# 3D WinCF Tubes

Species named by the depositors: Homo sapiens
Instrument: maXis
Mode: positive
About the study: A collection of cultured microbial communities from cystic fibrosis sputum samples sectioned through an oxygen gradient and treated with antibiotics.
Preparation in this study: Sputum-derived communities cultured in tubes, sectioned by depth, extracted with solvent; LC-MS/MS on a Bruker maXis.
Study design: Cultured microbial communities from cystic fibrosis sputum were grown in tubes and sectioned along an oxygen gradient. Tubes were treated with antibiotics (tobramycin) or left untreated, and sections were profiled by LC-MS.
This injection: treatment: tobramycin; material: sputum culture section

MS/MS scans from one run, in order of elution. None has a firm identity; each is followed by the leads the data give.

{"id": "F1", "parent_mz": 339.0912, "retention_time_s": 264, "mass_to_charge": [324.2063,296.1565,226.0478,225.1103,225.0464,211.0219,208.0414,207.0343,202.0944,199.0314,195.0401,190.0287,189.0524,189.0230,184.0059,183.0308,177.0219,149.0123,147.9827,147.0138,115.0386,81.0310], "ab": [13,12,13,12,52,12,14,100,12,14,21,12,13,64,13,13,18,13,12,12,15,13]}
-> By mass alone: 115.0386 C5H7O3+.

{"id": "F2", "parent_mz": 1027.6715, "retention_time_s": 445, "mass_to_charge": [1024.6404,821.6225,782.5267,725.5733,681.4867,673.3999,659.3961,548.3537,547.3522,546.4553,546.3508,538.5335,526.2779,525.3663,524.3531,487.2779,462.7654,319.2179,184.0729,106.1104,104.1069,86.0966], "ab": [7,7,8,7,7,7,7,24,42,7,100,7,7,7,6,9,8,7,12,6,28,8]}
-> By mass alone: 104.1069 C5H14NO+, 86.0966 C5H12N+. Possible markers: 104.1069 (choline).

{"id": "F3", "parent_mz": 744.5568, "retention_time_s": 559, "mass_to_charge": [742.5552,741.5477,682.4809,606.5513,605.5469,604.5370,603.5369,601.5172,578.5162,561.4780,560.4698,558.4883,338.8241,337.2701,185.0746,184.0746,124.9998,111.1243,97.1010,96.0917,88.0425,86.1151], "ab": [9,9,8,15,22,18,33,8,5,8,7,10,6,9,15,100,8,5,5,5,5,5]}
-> Ion formula probably C41H79NO8P+. (p = 0.81).
Annotated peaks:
- 682.4809: C38H69NO7P+ loss of C3H10O
- 605.5469: C39H73O4+ loss of C2H6NO4P
- 604.5370: C35H75NO4P+ loss of C6H4O4
- 603.5369: C39H71O4+ loss of C2H8NO4P
- 601.5172: C39H69O4+ loss of C2H10NO4P
- 558.4883: C36H64NO3+ loss of C5H15O5P
- 337.2701: C21H37O3+
- 124.9998: C2H6O4P+
- 97.1010: C7H13+

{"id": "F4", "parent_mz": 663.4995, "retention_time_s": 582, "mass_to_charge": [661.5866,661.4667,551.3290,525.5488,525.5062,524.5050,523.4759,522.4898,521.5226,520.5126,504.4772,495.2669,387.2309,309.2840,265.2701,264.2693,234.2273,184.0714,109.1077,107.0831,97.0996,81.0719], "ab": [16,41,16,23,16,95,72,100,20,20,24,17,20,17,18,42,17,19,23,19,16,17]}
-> By mass alone: 97.0996 C7H13+.

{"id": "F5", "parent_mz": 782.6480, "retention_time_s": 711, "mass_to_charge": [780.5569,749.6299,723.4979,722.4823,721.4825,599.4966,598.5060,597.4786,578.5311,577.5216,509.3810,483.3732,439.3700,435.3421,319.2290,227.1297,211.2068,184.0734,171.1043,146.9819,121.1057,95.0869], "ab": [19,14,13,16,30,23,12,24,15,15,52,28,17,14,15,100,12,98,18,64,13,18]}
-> No confident match or formula.

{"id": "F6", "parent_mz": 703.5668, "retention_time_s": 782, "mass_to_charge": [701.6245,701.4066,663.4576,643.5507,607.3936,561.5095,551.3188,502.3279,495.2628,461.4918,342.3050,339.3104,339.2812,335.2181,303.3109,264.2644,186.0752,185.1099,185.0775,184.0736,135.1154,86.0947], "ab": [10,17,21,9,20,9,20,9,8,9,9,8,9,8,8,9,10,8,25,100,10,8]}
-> By mass alone: 86.0947 C5H12N+.

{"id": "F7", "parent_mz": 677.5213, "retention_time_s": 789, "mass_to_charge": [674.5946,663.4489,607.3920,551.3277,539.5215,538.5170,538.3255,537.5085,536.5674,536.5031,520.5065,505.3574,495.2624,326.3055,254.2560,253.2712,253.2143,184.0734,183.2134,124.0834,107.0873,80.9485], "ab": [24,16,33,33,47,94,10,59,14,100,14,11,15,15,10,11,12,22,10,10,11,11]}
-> Mass differences fit C2H8NO4P to 536.5031.
